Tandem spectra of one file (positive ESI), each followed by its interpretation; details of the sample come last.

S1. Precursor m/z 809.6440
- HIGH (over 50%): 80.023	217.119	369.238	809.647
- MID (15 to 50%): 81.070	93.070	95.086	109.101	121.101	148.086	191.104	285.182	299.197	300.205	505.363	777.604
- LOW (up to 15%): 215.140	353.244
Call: Low-mass fragments fit 109.101 C8H13+, 95.086 C7H11+, 93.070 C7H9+, 81.070 C6H9+. RT 619 s.

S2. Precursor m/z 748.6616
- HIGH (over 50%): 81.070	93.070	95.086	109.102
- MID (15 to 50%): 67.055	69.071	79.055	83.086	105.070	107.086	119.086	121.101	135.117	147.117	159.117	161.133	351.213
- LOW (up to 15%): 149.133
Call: Low-mass fragments fit 161.133 C12H17+, 159.117 C12H15+, 149.133 C11H17+, 147.117 C11H15+, 119.086 C9H11+, 109.102 C8H13+, 107.086 C8H11+, 105.070 C8H9+, 95.086 C7H11+, 93.070 C7H9+, 83.086 C6H11+, 81.070 C6H9+, 79.055 C6H7+, 69.071 C5H9+, 67.055 C5H7+. RT 617 s.

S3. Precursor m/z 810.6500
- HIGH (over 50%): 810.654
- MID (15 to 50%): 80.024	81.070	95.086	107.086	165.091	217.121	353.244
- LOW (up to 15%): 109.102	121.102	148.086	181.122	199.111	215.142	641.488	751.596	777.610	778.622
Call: Low-mass fragments fit 109.102 C8H13+, 107.086 C8H11+, 95.086 C7H11+, 81.070 C6H9+, 80.024 C3H2N3+. RT 604 s.

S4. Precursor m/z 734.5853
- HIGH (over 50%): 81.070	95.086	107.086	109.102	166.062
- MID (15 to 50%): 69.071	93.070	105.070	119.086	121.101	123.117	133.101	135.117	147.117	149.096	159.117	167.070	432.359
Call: Low-mass fragments fit 159.117 C12H15+, 147.117 C11H15+, 123.117 C9H15+, 119.086 C9H11+, 109.102 C8H13+, 107.086 C8H11+, 105.070 C8H9+, 95.086 C7H11+, 93.070 C7H9+, 81.070 C6H9+, 69.071 C5H9+. RT 588 s.

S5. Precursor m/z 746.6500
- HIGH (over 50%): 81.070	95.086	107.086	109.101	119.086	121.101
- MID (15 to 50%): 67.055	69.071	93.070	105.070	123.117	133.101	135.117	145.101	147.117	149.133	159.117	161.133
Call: Low-mass fragments fit 161.133 C12H17+, 159.117 C12H15+, 149.133 C11H17+, 147.117 C11H15+, 145.101 C11H13+, 123.117 C9H15+, 119.086 C9H11+, 109.101 C8H13+, 107.086 C8H11+, 105.070 C8H9+, 95.086 C7H11+, 93.070 C7H9+, 81.070 C6H9+, 69.071 C5H9+, 67.055 C5H7+. RT 617 s.

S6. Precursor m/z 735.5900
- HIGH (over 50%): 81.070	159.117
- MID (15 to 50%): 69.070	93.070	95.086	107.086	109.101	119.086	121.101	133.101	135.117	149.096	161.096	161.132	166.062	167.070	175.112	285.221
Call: Low-mass fragments fit 161.132 C12H17+, 159.117 C12H15+, 119.086 C9H11+, 109.101 C8H13+, 107.086 C8H11+, 95.086 C7H11+, 93.070 C7H9+, 81.070 C6H9+, 69.070 C5H9+. RT 612 s.

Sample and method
Species: Euphorbiaceae
Mass spectrometer: Q-Exactive Plus
Preparation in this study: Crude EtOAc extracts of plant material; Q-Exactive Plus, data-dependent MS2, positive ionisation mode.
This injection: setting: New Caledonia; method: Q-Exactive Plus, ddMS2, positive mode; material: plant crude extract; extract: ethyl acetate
Study: New Caledonian Euphorbiaceae part1
